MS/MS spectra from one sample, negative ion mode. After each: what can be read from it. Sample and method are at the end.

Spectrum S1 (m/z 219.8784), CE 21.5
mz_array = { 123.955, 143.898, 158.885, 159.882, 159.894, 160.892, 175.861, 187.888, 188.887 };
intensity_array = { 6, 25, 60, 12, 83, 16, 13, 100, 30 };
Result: Likely inorganic or metal-containing ion. Estimated probability 0.80. tR 522 s.

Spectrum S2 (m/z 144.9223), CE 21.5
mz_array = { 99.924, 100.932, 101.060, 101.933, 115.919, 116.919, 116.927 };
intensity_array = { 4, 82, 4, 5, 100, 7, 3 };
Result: Likely inorganic or metal-containing ion. Estimated probability 0.80. tR 523 s.

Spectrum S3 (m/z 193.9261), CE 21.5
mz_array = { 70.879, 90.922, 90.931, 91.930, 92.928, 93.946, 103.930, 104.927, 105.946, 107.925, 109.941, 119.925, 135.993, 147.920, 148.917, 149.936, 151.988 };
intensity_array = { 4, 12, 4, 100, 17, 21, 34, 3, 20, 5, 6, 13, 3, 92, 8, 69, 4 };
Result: Likely inorganic or metal-containing ion. Estimated probability 0.80. tR 523 s.

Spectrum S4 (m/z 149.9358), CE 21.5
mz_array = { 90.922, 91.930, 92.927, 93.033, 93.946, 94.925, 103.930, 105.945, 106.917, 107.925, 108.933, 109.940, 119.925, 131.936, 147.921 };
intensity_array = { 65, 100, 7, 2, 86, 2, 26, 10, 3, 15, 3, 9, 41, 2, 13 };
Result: Likely inorganic or metal-containing ion. Estimated probability 0.80. tR 523 s.

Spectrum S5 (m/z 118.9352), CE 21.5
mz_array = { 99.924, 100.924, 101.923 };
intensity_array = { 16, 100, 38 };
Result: Likely inorganic or metal-containing ion. This scan alone may not settle the call. Estimated probability 0.78. The spectrum may be mixed. tR 523 s.

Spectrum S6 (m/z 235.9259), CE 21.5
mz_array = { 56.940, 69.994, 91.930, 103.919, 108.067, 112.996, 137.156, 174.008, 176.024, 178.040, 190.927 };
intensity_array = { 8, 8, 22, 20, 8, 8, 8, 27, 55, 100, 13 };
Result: Likely inorganic or metal-containing ion. This scan alone may not settle the call. Estimated probability 0.78. tR 523 s.

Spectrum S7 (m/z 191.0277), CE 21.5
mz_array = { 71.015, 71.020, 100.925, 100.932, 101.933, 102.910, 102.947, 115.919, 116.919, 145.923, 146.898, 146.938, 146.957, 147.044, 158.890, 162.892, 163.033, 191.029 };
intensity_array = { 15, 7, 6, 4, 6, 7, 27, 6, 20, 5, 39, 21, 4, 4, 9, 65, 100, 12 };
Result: Likely inorganic or metal-containing ion. Estimated probability 0.80. The spectrum may be mixed. tR 524 s.

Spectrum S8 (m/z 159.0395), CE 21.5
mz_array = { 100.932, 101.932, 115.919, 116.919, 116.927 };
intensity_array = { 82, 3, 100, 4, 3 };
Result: Likely inorganic or metal-containing ion. Estimated probability 0.80. The spectrum may be mixed. tR 524 s.

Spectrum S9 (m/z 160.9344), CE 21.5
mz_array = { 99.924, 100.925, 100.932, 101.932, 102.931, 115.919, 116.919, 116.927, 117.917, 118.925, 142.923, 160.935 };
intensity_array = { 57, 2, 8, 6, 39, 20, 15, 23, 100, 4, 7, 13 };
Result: Likely inorganic or metal-containing ion. Estimated probability 0.80. The spectrum may be mixed. tR 524 s.

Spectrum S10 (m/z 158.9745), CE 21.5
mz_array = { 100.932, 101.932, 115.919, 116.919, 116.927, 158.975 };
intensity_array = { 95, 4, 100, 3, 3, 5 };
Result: Likely inorganic or metal-containing ion. Estimated probability 0.80. tR 524 s.

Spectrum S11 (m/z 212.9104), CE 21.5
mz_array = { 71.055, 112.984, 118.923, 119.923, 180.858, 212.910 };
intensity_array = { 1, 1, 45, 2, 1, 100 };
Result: Likely inorganic or metal-containing ion. Estimated probability 0.80. tR 524 s.

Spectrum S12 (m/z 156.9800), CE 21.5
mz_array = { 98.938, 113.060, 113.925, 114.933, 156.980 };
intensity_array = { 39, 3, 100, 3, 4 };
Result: Likely inorganic or metal-containing ion. Estimated probability 0.80. tR 525 s.

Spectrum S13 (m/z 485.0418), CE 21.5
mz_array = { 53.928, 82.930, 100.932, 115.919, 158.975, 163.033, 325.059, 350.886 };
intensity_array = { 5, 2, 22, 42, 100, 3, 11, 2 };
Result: Likely inorganic or metal-containing ion. Estimated probability 0.80. tR 525 s.

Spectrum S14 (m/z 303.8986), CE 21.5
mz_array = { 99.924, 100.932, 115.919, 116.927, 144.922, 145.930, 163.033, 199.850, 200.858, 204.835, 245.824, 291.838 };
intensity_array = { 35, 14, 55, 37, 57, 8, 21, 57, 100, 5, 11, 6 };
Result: Likely inorganic or metal-containing ion. Estimated probability 0.80. tR 525 s.

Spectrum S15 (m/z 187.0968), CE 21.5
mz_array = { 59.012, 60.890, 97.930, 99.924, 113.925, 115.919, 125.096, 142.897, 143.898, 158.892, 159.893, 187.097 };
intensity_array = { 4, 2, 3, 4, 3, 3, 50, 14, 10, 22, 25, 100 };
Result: Likely inorganic or metal-containing ion. This scan alone may not settle the call. Estimated probability 0.78. tR 525 s.

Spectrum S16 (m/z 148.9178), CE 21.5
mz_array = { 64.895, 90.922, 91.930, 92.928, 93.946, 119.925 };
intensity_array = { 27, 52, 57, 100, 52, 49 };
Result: Likely inorganic or metal-containing ion. Estimated probability 0.80. tR 525 s.

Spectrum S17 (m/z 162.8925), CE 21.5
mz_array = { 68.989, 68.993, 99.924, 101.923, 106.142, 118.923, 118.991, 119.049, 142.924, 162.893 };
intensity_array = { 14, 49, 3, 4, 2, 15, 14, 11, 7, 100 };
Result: Likely inorganic or metal-containing ion. This scan alone may not settle the call. Estimated probability 0.78. The spectrum may be mixed. tR 525 s.

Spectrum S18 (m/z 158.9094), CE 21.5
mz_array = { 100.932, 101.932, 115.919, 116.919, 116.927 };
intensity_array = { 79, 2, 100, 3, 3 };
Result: Likely inorganic or metal-containing ion. Estimated probability 0.80. The spectrum may be mixed. tR 525 s.

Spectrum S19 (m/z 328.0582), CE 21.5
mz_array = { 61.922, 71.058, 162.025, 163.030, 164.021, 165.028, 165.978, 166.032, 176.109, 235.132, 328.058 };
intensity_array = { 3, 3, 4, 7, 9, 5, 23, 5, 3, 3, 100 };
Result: Likely formula C16H15N3OS2 ([M-H]-, ion C16H14N3OS2-). tR 526 s.

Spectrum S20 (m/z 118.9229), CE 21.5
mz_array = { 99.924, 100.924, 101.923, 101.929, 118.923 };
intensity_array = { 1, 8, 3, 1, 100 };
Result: Likely inorganic or metal-containing ion. Estimated probability 0.80. tR 526 s.

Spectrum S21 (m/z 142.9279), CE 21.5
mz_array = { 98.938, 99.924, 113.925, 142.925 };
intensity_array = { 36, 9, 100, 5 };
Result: Likely inorganic or metal-containing ion. Estimated probability 0.80. tR 526 s.

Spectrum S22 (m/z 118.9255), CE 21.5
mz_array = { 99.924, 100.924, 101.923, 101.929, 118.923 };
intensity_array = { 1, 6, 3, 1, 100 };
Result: Likely inorganic or metal-containing ion. Estimated probability 0.80. tR 526 s.

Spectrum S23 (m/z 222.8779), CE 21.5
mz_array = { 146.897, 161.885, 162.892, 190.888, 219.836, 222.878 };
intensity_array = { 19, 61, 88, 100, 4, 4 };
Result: Likely inorganic or metal-containing ion. Estimated probability 0.80. tR 527 s.

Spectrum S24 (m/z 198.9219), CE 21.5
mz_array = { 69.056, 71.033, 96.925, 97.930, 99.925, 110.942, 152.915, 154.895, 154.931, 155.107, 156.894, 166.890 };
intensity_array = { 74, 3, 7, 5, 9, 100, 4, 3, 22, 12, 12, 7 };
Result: Likely inorganic or metal-containing ion. Estimated probability 0.80. The spectrum may be mixed. tR 527 s.

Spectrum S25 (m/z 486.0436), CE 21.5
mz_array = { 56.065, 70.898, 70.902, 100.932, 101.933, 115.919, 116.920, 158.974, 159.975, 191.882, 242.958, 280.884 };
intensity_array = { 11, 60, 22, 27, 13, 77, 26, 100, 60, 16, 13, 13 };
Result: Likely inorganic or metal-containing ion. Estimated probability 0.80. tR 527 s.

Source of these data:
Organism or sample type: Solanum lycopersicum
Instrument: Thermo Q Exactive Plus Orbitrap
Preparation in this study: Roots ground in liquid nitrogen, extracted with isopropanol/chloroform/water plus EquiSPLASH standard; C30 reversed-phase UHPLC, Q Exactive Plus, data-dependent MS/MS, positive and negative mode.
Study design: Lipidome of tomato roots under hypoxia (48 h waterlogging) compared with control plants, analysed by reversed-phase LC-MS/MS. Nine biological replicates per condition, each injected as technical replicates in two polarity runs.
Sample metadata: extract: isopropanol/chloroform/methanol lipid extraction; method: C30 reversed phase, negative mode; treatment: control (no waterlogging); strain: Moneymaker; material: roots
Project: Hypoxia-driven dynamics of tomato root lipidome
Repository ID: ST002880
